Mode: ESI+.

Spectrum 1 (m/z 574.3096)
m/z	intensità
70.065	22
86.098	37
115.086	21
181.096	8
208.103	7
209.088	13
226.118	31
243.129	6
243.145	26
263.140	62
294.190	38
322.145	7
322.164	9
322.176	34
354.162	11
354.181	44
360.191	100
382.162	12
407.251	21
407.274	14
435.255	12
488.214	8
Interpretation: By mass alone: 115.086 C5H11N2O+, 86.098 C5H12N+, 70.065 C4H8N+. Elutes at 1001 s.

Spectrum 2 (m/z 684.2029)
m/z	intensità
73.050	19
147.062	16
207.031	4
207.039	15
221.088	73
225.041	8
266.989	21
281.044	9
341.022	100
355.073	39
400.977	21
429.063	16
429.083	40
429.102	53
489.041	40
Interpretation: Likely siloxane background ion. Elutes at 1020 s.

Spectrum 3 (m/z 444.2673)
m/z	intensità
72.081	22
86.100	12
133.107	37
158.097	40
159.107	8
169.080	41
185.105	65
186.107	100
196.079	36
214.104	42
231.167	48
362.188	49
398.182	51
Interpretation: By mass alone: 158.097 C11H12N+, 72.081 C4H10N+. Elutes at 992 s.

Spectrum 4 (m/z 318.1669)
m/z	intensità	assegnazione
81.071	20	C6H9+
99.046	9
117.068	14
120.080	42	C8H10N+
129.063	7
131.081	7
168.081	12	C12H10N+
168.091	4
182.094	4	C11H13NNa+
198.128	40	C14H16N+
212.110	14
226.121	100	C13H17NNaO+ (C3H8O3 lost)
254.113	56
254.131	15
272.127	29	C14H19NNaO3+ (C2H6O lost)
300.118	16
Interpretation: Best ion formula, uncertain: C16H25NNaO4+. Elutes at 1004 s.

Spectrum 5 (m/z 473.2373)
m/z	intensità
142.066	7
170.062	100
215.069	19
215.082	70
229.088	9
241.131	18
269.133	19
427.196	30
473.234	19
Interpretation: Neutral losses: C2H6O to 427.196. By mass alone: 142.066 C10H8N+. Elutes at 986 s.

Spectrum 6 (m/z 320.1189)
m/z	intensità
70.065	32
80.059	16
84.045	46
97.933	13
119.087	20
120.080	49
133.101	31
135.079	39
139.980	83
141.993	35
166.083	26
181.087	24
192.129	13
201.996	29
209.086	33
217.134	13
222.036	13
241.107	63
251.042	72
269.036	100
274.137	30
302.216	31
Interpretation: By mass alone: 119.087 C9H11+, 84.045 C4H6NO+, 70.065 C4H8N+. Elutes at 1001 s.

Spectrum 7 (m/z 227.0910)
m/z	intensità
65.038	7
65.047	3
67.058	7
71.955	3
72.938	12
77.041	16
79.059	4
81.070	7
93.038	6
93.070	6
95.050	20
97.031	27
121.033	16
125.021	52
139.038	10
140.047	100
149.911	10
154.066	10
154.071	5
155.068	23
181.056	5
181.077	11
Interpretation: Likely formula C11H14O5 ([M+H]+, ion C11H15O5+). Some main peaks are unassigned, so the spectrum may be mixed. Elutes at 1018 s.

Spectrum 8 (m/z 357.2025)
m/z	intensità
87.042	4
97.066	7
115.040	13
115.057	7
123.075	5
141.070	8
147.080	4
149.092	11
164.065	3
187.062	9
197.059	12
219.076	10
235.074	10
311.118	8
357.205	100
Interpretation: Ion formula C20H30NaO4+; adduct and structure open. Another ion of the same compound would help confirm this. Elutes at 1016 s.

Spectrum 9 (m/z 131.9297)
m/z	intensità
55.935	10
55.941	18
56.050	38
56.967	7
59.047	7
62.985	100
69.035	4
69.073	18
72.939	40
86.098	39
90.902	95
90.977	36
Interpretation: Likely inorganic or metal-containing ion. Elutes at 1022 s.

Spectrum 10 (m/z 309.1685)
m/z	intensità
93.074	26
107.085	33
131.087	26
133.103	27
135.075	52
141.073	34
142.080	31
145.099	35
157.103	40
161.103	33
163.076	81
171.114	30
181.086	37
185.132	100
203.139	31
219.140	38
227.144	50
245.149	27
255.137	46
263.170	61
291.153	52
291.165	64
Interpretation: Ion formula C17H25O5+; adduct and structure open. Some main peaks are unassigned, so the spectrum may be mixed. Elutes at 1000 s.

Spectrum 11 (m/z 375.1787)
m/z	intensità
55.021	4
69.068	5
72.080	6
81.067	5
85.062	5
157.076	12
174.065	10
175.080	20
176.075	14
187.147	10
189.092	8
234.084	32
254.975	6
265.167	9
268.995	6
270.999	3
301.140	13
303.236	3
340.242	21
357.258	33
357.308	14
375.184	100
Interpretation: By mass alone: 157.076 C10H9N2+, 72.080 C4H10N+. Elutes at 989 s.

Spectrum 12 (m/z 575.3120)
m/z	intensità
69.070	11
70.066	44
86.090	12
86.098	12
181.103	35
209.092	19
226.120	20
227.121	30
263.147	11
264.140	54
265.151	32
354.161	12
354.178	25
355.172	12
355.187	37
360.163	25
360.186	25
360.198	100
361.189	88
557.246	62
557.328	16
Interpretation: By mass alone: 70.066 C4H8N+, 69.070 C5H9+. Elutes at 1003 s.

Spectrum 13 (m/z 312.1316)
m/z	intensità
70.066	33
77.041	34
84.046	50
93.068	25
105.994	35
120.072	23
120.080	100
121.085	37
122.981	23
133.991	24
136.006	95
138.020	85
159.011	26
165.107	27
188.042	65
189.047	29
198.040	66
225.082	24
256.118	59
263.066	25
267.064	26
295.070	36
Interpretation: By mass alone: 70.066 C4H8N+. Elutes at 1007 s.

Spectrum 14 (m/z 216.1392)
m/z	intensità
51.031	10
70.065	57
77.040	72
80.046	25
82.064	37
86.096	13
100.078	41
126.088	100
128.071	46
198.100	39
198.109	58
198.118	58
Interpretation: By mass alone: 86.096 C5H12N+, 77.040 C6H5+, 70.065 C4H8N+. Elutes at 991 s.

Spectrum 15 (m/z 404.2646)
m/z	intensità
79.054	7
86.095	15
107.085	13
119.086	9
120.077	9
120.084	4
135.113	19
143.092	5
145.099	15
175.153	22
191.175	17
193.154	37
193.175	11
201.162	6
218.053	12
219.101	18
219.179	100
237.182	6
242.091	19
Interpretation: By mass alone: 119.086 C9H11+, 107.085 C8H11+. Elutes at 1017 s.

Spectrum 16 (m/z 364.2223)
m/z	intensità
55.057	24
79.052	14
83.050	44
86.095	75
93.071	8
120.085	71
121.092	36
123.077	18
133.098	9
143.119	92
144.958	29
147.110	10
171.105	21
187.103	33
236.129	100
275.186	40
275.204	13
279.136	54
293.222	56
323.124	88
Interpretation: By mass alone: 143.119 C7H15N2O+, 93.071 C7H9+, 86.095 C5H12N+, 83.050 C5H7O+. Elutes at 989 s.

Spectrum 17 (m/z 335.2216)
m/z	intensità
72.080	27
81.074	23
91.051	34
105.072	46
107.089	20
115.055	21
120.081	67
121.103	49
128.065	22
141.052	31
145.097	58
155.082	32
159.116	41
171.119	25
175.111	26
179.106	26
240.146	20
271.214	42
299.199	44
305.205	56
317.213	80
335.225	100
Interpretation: Neutral losses: H2O to 317.213. By mass alone: 159.116 C12H15+, 145.097 C6H13N2O2+, 121.103 C9H13+, 120.081 C8H10N+, 115.055 C9H7+, 72.080 C4H10N+. Elutes at 1017 s.

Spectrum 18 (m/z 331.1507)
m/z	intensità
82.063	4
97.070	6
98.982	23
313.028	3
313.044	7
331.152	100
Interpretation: Ion formula C17H24NaO5+; adduct and structure open. Another ion of the same compound would help confirm this. Elutes at 999 s.

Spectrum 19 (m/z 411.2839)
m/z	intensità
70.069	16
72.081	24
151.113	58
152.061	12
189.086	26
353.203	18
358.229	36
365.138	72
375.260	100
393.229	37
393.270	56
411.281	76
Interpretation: By mass alone: 151.113 C10H15O+, 72.081 C4H10N+. Elutes at 991 s.

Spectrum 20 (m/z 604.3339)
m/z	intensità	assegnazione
70.065	8	C4H8N+
291.163	6
414.150	12
434.223	8
445.239	26
491.225	33	C27H34NNaO6+•
491.254	100
Interpretation: Best ion formula, uncertain: C33H47N3NaO6+. Elutes at 1005 s.
Possible structures for C33H47N3O6 [M+Na]+ (probability): CCCCC(C)C(CC(=O)NC(Cc1ccccc1)C(=O)NC(Cc1ccccc1)C(=O)O)OC(=O)C(N)C(C)CC 0.10 | not listed 0.90

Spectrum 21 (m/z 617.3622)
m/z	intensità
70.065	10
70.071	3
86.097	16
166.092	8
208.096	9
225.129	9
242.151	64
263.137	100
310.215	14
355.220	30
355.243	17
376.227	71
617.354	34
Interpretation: By mass alone: 86.097 C5H12N+, 70.065 C4H8N+. Elutes at 1008 s.

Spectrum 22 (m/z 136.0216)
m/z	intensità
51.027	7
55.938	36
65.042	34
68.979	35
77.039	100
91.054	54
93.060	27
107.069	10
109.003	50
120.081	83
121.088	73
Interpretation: By mass alone: 77.039 C6H5+. Elutes at 1012 s.

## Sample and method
Source given for the study: vinegar
Acquired on: Agilent 5977B,  TripleTOF5600
Sample metadata: material: commercial vinegar
Title: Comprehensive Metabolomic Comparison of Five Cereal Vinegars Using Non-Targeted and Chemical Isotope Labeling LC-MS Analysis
